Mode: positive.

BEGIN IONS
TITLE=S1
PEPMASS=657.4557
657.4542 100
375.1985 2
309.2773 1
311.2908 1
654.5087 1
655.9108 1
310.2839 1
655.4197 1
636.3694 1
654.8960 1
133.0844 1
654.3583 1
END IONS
Best ion formula, uncertain: C34H66NaO10+. A better scan would help confirm this. Observed at 7.5 min.

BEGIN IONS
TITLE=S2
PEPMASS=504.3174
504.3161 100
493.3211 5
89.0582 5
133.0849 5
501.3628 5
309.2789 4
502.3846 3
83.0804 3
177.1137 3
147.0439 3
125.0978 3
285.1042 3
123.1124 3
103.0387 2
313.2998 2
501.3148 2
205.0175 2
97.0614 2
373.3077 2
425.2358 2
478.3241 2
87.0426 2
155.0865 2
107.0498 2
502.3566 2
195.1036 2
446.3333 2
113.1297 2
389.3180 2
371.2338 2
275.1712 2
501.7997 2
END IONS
Best ion formula, uncertain: C25H46NO9+. Observed at 7.7 min.

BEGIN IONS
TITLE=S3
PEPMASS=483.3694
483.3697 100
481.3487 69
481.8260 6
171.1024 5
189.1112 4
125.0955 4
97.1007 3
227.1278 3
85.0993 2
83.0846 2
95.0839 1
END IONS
Best ion formula, uncertain: C28H51O6+. A better scan would help confirm this. Observed at 7.6 min.

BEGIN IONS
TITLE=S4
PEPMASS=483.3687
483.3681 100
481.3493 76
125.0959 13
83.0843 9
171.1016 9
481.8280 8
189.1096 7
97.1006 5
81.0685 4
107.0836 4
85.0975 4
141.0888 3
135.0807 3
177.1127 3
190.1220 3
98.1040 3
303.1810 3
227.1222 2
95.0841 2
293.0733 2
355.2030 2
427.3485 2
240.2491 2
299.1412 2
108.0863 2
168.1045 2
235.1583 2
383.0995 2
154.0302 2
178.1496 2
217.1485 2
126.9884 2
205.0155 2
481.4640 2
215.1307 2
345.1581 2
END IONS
Best ion formula, uncertain: C28H51O6+. A better scan would help confirm this. Observed at 7.6 min.

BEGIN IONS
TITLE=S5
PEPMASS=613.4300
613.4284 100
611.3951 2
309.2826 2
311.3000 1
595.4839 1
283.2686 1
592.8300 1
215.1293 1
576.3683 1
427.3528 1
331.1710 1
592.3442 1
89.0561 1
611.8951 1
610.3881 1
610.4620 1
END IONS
The ion is C32H62NaO9+. A better scan would help confirm this. Observed at 7.5 min.

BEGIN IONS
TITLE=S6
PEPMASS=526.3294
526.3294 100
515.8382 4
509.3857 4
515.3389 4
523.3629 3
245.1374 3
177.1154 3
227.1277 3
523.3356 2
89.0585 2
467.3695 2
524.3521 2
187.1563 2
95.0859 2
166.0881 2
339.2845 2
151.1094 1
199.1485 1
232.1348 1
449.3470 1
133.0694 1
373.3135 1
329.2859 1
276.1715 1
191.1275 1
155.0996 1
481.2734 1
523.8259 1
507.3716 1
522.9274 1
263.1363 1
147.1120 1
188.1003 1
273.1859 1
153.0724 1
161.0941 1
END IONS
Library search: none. No confident formula. Low-mass fragments fit 147.1120 C6H15N2O2+, 95.0859 C7H11+. Observed at 7.7 min.

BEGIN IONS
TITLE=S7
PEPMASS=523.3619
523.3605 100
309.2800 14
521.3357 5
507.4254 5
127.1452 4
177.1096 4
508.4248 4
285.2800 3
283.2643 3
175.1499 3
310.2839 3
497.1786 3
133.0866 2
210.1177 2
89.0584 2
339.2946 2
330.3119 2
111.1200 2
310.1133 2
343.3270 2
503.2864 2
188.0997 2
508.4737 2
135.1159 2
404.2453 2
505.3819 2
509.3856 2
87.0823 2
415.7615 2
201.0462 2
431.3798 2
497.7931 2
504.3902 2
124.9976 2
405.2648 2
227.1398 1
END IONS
Best ion formula, uncertain: C28H52NaO7+. A better scan would help confirm this. Observed at 7.6 min.

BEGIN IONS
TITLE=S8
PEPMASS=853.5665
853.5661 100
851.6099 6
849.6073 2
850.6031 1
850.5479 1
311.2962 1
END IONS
Best ion formula, uncertain: C42H86KO14+. Another ion of the same compound would help confirm this. Observed at 7.7 min.

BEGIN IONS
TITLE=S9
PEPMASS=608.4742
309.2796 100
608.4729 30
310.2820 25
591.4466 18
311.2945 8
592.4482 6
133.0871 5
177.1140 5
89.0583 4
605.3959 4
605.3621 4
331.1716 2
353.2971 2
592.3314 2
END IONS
Best ion formula, uncertain: C32H66NO9+. Another ion of the same compound would help confirm this. (p = 0.75). Observed at 7.5 min.
Fragment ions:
  m/z 608.4729 C32H66NO9+ precursor
  m/z 591.4466 C32H63O9+ (NH3 lost)
  m/z 311.2945 C20H39O2+
  m/z 309.2796 C20H37O2+

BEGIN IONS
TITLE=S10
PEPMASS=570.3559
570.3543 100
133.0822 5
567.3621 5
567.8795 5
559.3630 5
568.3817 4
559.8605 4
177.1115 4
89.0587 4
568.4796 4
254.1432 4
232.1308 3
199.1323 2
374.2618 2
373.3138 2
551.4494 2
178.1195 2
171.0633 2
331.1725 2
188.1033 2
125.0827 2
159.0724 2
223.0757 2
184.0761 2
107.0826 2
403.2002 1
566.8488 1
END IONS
Best ion formula, uncertain: C30H53NO7P+. Observed at 7.6 min.

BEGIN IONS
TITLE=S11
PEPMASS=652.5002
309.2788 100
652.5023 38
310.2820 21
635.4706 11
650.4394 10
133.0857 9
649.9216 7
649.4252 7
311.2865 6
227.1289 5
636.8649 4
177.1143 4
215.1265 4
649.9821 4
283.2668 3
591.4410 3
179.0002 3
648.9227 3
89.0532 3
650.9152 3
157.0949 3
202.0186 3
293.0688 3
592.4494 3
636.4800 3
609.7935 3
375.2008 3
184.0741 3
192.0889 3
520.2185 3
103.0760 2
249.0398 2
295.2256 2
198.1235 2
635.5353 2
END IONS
[M+NH4]+ of C34H66O10; a weak lead is CCCCCCCCC=CCCCCCCCC(=O)OCCOCCOCCOCCOCCOCCOCCOCCO or something close to it. Likely class: Fatty Acyls. (p = 0.56). Observed at 7.5 min.
Structure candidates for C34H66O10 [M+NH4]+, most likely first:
  CCCCCCCCC=CCCCCCCCC(=O)OCCOCCOCCOCCOCCOCCOCCOCCO: 56%
  something else: 44%
Fragment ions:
  m/z 652.5023 C34H70NO10+ precursor
  m/z 635.4706 C34H67O10+ (NH3 lost)
  m/z 309.2788 C20H37O2+

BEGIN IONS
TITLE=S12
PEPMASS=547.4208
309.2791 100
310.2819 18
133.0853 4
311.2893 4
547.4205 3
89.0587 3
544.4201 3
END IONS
[M+H]+ of C30H58O8; a weak lead is CCCCCCCCC=CCCCCCCCC(=O)OCCOCCOCCOCCOCCOCCO or something close to it. Likely class: Fatty Acyls. (p = 0.54). Observed at 7.5 min.
Structure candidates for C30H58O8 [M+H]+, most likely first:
  CCCCCCCCC=CCCCCCCCC(=O)OCCOCCOCCOCCOCCOCCO: 54%
  something else: 46%
Fragment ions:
  m/z 547.4205 C30H59O8+ precursor
  m/z 309.2791 C20H37O2+

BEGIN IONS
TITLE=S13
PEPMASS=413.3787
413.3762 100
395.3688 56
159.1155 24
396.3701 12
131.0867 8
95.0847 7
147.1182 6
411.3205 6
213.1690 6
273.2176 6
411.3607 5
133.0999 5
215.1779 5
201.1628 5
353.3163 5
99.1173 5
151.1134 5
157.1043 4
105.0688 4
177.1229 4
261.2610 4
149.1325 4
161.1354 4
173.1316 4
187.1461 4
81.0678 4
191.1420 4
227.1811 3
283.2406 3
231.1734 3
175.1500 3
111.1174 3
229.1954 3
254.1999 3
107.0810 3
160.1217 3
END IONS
Best ion formula, uncertain: C29H49O+. Observed at 7.7 min.

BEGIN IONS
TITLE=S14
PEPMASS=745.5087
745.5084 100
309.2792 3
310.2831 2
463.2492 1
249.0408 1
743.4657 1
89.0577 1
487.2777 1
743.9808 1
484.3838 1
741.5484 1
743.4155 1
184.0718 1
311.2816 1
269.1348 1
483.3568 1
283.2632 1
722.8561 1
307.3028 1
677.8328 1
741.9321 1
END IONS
Best ion formula, uncertain: C38H74NaO12+. A better scan would help confirm this. Observed at 7.4 min.

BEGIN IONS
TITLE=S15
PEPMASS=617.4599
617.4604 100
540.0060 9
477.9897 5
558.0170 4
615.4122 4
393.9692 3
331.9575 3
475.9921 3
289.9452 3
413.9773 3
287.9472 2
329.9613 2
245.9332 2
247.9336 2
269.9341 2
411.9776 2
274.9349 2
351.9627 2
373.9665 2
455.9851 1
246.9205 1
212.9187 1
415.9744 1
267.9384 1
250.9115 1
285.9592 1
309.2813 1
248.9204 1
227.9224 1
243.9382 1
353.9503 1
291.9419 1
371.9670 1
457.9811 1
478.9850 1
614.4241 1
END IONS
Best ion formula, uncertain: C32H66NaO9+. Another ion of the same compound would help confirm this. Observed at 7.7 min.

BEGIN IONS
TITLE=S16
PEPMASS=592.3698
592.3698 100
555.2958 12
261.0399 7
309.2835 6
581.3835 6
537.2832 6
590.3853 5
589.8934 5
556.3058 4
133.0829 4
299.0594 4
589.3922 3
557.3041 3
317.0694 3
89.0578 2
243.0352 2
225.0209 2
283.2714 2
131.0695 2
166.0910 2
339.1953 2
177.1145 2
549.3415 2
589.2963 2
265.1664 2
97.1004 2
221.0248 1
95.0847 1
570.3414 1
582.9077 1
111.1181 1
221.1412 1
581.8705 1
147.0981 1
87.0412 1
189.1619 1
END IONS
Best ion formula, uncertain: C29H54NO11+. This spectrum alone may not be enough to confirm it. Observed at 7.6 min.
